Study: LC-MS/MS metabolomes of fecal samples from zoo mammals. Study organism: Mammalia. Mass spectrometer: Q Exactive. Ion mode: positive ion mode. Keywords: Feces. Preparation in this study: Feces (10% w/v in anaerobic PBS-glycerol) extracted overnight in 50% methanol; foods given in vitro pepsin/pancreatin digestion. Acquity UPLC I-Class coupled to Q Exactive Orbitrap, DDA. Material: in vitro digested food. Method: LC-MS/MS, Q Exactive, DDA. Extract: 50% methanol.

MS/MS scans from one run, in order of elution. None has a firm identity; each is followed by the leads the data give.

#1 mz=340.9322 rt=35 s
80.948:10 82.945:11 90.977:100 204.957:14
Reads as inorganic or metal-containing ion.

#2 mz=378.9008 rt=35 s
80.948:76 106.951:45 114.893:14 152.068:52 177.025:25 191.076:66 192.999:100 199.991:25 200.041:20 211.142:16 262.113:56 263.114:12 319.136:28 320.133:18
Reads as inorganic or metal-containing ion. This scan alone may not settle the call.

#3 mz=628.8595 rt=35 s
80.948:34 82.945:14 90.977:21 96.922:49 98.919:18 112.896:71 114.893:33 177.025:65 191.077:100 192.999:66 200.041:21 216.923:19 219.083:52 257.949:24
Reads as inorganic or metal-containing ion. This scan alone may not settle the call.

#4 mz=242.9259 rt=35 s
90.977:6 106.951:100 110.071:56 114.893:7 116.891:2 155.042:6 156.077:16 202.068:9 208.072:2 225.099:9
Probably not a sample metabolite as such: salt cluster ion, C3H3O6Na3K+.

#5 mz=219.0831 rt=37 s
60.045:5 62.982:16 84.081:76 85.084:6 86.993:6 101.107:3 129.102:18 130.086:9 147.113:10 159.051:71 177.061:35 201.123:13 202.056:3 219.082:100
No formula scored well. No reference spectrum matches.

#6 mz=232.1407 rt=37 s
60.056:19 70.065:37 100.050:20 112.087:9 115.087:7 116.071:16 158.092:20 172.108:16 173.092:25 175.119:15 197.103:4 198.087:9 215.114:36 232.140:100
Precursor loses NH3 to 215.114, H2O + NH3 to 197.103. [M+H]+ of C8H17N5O3; a weak lead is Gly-Arg, N=C(N)NCCCC(NC(=O)CN)C(=O)O or something close to it.
Chance of each structure for C8H17N5O3 [M+H]+: Gly-Arg, N=C(N)NCCCC(NC(=O)CN)C(=O)O 0.64 | Arginylglycine, N=C(N)NCCCC(N)C(=O)NCC(=O)O 0.03 | other 0.33

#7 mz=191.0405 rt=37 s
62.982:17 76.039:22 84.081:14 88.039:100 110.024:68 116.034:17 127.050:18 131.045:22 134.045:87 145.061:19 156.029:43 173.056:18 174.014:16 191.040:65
Precursor loses NH3 to 174.014. By mass alone: 116.034 C4H6NO3+. No formula scored well. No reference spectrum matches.

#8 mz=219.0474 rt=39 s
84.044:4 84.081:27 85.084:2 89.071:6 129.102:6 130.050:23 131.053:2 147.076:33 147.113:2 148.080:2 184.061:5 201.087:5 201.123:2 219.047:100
By mass alone: 84.044 C4H6NO+. No formula scored well. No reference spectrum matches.

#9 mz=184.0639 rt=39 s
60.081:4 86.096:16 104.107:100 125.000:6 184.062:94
Precursor loses SO3 to 104.107. By mass alone: 104.107 C5H14NO+, 86.096 C5H12N+. Possible markers: 104.107 (choline), 86.096 (leucine or isoleucine immonium). Tentative formulas, best first: C5H14NO4S+ (81% of fragment height). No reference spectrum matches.

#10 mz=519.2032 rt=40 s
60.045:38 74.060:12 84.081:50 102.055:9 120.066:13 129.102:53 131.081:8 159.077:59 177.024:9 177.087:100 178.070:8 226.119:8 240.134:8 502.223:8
By mass alone: 159.077 C6H11N2O3+, 131.081 C5H11N2O2+, 129.102 C6H13N2O+, 120.066 C4H10NO3+, 102.055 C4H8NO2+, 84.081 C5H10N+, 74.060 C3H8NO+, 60.045 C2H6NO+. Possible markers: 84.081 (lysine or pipecolate immonium). No formula scored well. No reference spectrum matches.

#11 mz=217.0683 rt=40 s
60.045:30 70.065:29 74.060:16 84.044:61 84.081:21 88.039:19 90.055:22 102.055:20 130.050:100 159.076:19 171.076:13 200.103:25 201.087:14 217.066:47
By mass alone: 171.076 C7H11N2O3+, 159.076 C6H11N2O3+, 88.039 C3H6NO2+, 84.044 C4H6NO+, 74.060 C3H8NO+, 70.065 C4H8N+, 60.045 C2H6NO+. Possible markers: 84.044 (glutamate or glutamine fragment), 70.065 (proline immonium). No formula scored well. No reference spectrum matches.

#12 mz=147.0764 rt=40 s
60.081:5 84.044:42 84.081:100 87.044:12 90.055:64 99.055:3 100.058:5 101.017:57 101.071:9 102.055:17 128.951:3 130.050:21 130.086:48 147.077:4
Precursor loses NH3 to 130.050, CH3NO to 102.055. Likely formula C5H10N2O3 ([M+H]+, ion C5H11N2O3+).

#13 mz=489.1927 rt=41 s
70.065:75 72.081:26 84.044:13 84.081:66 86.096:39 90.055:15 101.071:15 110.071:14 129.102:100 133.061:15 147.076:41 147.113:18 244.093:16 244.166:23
By mass alone: 147.113 C6H15N2O2+, 147.076 C5H11N2O3+, 129.102 C6H13N2O+, 90.055 C3H8NO2+, 86.096 C5H12N+, 84.081 C5H10N+, 72.081 C4H10N+, 70.065 C4H8N+. Possible markers: 86.096 (leucine or isoleucine immonium), 84.081 (lysine or pipecolate immonium), 70.065 (proline immonium). No formula scored well. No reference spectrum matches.

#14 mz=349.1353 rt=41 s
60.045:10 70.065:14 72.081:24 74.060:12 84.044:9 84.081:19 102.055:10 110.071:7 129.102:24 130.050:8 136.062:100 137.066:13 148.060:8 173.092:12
Composition C12H21N4O8+; not identified further. This scan alone may not settle the call.

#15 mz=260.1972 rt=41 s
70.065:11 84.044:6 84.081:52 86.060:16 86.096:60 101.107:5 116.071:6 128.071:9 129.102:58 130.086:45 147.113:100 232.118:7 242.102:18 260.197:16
Likely formula C12H25N3O3 ([M+H]+, ion C12H26N3O3+).
Chance of each structure for C12H25N3O3 [M+H]+: isoleucyl-lysine, CCC(C)C(N)C(=O)NC(CCCCN)C(=O)O 0.20 | leucyllysine, CC(C)CC(N)C(=O)NC(CCCCN)C(=O)O 0.12 | other 0.68

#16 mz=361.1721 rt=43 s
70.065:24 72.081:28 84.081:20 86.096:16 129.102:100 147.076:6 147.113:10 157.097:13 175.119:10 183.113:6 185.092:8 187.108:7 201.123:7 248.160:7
Likely formula C14H24N4O7 ([M+H]+, ion C14H25N4O7+).

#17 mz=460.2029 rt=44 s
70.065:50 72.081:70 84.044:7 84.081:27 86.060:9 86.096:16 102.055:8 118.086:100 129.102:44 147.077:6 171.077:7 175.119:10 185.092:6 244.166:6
By mass alone: 129.102 C6H13N2O+, 118.086 C5H12NO2+, 102.055 C4H8NO2+, 86.096 C5H12N+, 86.060 C4H8NO+, 84.081 C5H10N+, 72.081 C4H10N+, 70.065 C4H8N+. Possible markers: 86.096 (leucine or isoleucine immonium), 84.081 (lysine or pipecolate immonium), 70.065 (proline immonium). No formula scored well. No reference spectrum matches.

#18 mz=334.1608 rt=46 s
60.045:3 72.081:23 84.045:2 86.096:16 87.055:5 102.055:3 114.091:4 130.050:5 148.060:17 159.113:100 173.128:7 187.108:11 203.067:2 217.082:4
[M+H]+ of C13H23N3O7; a weak lead is Ser-Val-Glu, CC(C)C(NC(=O)C(N)CO)C(=O)NC(CCC(=O)O)C(=O)O or something close to it.
Chance of each structure for C13H23N3O7 [M+H]+: Ser-Val-Glu, CC(C)C(NC(=O)C(N)CO)C(=O)NC(CCC(=O)O)C(=O)O 0.55 | Val-Ser-Glu, CC(C)C(N)C(=O)NC(CO)C(=O)NC(CCC(=O)O)C(=O)O 0.03 | other 0.42

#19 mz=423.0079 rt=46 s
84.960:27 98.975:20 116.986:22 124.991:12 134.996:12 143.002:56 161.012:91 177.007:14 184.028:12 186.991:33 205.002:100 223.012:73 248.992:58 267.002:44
Reads as metal adduct ion.

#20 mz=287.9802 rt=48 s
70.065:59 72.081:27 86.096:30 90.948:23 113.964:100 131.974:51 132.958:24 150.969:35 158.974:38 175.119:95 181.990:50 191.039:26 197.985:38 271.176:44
Probably not a sample metabolite as such: iron adduct ion, FeC8H10NO7+.

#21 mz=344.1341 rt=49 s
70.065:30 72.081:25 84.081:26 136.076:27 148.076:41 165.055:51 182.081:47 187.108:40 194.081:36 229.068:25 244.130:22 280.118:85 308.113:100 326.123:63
Precursor loses H2O to 326.123, 2 H2O to 308.113, CH2O2 + H2O to 280.118, C6H10O5 to 182.081. [M+H]+ of C15H21NO8; probably N-Fructosyl tyrosine, O=C(O)C(Cc1ccc(O)cc1)NCC1(O)OC(CO)C(O)C1O or a near isomer.
Chance of each structure for C15H21NO8 [M+H]+: N-Fructosyl tyrosine, O=C(O)C(Cc1ccc(O)cc1)NCC1(O)OC(CO)C(O)C1O 0.26 | N-(1-deoxy-fructopyranos-1-yl)-tyrosine betaine, O=C(O)C(Cc1ccc(O)cc1)NCC1(O)OCC(O)C(O)C1O 0.15 | O=C(O)C(Cc1ccc(O)cc1)NCC(=O)C(O)C(O)C(O)CO 0.03 | other 0.56

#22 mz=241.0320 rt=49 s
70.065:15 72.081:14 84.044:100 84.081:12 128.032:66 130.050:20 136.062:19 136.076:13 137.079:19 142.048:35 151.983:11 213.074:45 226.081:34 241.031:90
No formula scored well. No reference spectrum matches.

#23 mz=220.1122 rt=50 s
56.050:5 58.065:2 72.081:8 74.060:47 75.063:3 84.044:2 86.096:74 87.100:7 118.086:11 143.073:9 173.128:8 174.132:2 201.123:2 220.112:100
Composition C16H14N+; not identified further.

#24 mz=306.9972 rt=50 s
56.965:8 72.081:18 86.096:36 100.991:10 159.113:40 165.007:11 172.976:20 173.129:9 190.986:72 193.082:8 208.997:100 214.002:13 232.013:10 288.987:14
Precursor loses H2O to 288.987. By mass alone: 86.096 C5H12N+, 72.081 C4H10N+. Possible markers: 86.096 (leucine or isoleucine immonium). No formula scored well. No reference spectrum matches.

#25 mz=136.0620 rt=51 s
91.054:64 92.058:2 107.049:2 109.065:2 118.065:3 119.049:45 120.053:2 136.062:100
Composition C5H6N5+; not identified further.

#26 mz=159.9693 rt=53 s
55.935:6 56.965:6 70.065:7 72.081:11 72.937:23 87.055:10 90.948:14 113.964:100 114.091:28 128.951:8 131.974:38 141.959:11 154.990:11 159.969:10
Reads as inorganic or metal-containing ion.

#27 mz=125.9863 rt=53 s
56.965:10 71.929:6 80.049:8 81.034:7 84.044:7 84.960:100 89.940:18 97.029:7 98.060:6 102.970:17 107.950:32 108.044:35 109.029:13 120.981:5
Probably not a sample metabolite as such: calcium adduct ion, CaC3H4NO2+.

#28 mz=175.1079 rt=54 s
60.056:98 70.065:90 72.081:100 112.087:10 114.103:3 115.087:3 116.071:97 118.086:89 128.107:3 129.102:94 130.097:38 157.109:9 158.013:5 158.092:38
Precursor loses CH2O2 to 129.102. [M+H]+ of C7H14N2O3; a weak lead is Gly-Val, CC(C)C(NC(=O)CN)C(=O)O or something close to it. Class: Carboxylic acids and derivatives.
Chance of each structure for C7H14N2O3 [M+H]+: Gly-Val, CC(C)C(NC(=O)CN)C(=O)O 0.50 | other 0.50

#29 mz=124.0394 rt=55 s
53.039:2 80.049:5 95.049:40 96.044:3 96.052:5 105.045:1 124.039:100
Precursor loses CO2 to 80.049. Composition C6H6NO2+; not identified further.
